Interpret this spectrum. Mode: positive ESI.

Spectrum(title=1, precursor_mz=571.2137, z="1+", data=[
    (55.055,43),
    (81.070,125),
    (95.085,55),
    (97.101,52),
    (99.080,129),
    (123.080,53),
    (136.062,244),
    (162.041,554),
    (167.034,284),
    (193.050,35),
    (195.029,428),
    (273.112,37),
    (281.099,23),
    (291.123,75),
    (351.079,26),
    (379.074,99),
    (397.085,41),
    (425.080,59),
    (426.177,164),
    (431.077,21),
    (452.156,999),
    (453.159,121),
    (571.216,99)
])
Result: Tentative composition C28H36NaO11+. This ion alone may not settle the call. Retention time: 4.0 min.

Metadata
Species: Alternaria
Instrument: Q Exactive
Material: fungal culture extract
Method: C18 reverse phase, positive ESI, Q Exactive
Extract: ethyl acetate
Time: 3 weeks
Data set: Chemical and Genetic Fungal Diversity
MassIVE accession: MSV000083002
